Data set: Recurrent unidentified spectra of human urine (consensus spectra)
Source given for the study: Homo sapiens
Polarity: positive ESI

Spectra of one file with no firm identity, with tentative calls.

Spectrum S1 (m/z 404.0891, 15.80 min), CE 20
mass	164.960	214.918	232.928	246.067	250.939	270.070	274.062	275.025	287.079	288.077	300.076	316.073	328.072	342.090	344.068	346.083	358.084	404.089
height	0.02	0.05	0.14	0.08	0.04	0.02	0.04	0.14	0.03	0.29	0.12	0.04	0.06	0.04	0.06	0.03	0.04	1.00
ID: Precursor loses CH2O2 to 358.084, C2H4O2 to 344.068.

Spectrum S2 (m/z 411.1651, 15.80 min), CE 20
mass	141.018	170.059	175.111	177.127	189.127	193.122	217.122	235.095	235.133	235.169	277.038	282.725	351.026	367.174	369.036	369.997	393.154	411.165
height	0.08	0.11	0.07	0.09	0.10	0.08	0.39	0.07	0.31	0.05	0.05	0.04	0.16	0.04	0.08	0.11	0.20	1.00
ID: Precursor loses H2O to 393.154, C6H8O6 to 235.133.

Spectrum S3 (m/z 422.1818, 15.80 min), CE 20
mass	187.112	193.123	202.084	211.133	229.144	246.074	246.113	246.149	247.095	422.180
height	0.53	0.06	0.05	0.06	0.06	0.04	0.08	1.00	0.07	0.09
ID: Tentative formulas, best first: C21H28NO8+ (score 0.64, explains 65%). If C21H28NO8+: fragments: 246.149 C15H20NO2+, 246.113 C14H16NO3+, 229.144 C12H21O4+, 211.133 C12H19O3+, 193.123 C12H17O2+, 187.112 C13H15O+. Precursor loses C6H8O6 to 246.149.

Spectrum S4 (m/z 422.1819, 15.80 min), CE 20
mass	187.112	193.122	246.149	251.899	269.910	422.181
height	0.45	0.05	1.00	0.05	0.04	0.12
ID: Tentative formulas, best first: C21H28NO8+ (score 0.30, explains 49%). Precursor loses C6H8O6 to 246.149.

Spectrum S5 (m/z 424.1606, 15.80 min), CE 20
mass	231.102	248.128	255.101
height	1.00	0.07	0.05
annotation	C14H15O3+	C14H18NO3+	C16H15O3+
ID: Tentatively O=C(O)C1OC(Oc2cc(O)cc(CCc3cccc(O)c3)c2)C(O)C(O)C1O or a related isomer (C20H22O9, [M+NH4]+). Likely class: Stilbenes.
Candidates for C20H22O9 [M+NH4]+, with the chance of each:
- O=C(O)C1OC(Oc2cccc(CCc3cc(O)cc(O)c3)c2)C(O)C(O)C1O 0.28
- O=C(O)C1OC(Oc2cc(O)cc(CCc3cccc(O)c3)c2)C(O)C(O)C1O 0.19
- O=C(O)C1OC(Oc2cc(O)cc(CCc3ccccc3O)c2)C(O)C(O)C1O 0.11
- dihydroresveratrol-3-O-glucuronide, O=C(O)C1OC(Oc2cc(O)cc(CCc3ccc(O)cc3)c2)C(O)C(O)C1O 0.07
- other 0.35

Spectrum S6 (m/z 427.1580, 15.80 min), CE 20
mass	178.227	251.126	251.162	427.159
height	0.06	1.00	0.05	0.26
annotation	-	C12H20NaO4+	C13H24NaO3+	precursor
ID: C18H28NaO10+; most likely C18H28O10 as [M+Na]+. No structure assigned.

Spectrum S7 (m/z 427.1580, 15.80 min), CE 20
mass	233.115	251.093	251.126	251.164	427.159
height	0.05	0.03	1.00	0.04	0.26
annotation	C12H18NaO3+	-	C12H20NaO4+	-	precursor
ID: C18H28NaO10+; most likely C18H28O10 as [M+Na]+. No structure assigned. This scan alone may not settle the call.

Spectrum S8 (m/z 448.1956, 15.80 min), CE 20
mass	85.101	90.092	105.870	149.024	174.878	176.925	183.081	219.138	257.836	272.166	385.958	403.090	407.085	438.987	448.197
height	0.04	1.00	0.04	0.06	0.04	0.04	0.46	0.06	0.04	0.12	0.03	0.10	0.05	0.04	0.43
annotation	C6H13+	C4H12NO+	-	C8H5O3+	-	-	C13H11O+	C14H19O2+	-	C17H22NO2+	-	-	-	-	precursor
ID: Tentative composition C23H30NO8+.
